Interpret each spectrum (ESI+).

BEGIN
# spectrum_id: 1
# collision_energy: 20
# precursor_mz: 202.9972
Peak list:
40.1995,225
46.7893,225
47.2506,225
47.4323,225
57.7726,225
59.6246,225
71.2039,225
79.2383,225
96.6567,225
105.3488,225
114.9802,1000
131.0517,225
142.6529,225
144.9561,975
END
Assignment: Likely inorganic or metal-containing ion. A better scan would help confirm this. (p = 0.78). It comes off at 1514 s.

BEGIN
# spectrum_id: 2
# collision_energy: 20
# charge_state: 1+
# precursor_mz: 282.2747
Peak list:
41.0382,577 = C3H5+
43.0536,401 = C3H7+
44.0120,231 = CH2NO+
45.0326,1000 = C2H5O+
73.0271,176
81.0280,236
83.0837,269 = C6H11+
119.0816,225
131.0014,154
148.9977,401
177.1105,181
207.0170,209
220.9925,209
247.2358,335
END
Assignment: The ion is C18H36NO+. A better scan would help confirm this. (p = 0.92). It comes off at 1510 s.

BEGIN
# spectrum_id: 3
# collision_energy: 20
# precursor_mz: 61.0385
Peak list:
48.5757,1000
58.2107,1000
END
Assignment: Ion formula probably CH5N2O+. A better scan would help confirm this. It comes off at 1510 s.

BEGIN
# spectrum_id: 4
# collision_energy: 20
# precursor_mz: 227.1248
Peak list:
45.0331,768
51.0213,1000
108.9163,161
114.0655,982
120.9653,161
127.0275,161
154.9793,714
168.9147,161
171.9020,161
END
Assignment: Possibly a dimer of the ion at 114.0655. Fragments with one fitting formula: 45.0331 C2H5O+. It comes off at 1510 s.

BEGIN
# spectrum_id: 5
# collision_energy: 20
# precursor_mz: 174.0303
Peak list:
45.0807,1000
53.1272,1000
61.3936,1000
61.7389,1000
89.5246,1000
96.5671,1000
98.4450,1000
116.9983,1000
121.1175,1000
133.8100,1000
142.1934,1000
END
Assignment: Likely inorganic or metal-containing ion. A better scan would help confirm this. (p = 0.78). It comes off at 1513 s.

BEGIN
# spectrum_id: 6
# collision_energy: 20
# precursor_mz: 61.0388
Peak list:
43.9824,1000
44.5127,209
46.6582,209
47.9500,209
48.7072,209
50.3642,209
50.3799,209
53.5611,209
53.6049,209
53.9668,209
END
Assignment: Ion formula probably CH5N2O+. A better scan would help confirm this. Some main peaks are unassigned, so the spectrum may be mixed. It comes off at 1508 s.

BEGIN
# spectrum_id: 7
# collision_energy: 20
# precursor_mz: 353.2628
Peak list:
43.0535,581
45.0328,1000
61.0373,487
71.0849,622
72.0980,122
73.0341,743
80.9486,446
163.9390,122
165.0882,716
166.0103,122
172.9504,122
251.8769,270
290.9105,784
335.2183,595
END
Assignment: Fragments with one fitting formula: 71.0849 C5H11+, 45.0328 C2H5O+, 43.0535 C3H7+. It comes off at 1514 s.

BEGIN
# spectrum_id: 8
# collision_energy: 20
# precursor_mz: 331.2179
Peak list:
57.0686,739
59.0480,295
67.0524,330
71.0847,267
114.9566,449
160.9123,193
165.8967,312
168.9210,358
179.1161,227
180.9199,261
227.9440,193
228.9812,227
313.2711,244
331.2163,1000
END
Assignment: Fragments with one fitting formula: 71.0847 C5H11+, 59.0480 C3H7O+, 57.0686 C4H9+. It comes off at 1513 s.

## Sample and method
Species: Homo sapiens
Instrument: Bruker TIMS tof MS
Preparation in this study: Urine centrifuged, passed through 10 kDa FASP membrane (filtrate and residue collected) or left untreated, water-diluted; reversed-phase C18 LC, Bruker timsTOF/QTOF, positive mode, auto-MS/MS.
Sample: extract: FASP filtrate; material: urine; chromatography: Reversed phase; Bruker Intensity Solo 1.8 C18-2 (2.1 × 100 mm 1.8 μm 90 Å); factor: Metabolite peak Area; sample source: Urine
Project: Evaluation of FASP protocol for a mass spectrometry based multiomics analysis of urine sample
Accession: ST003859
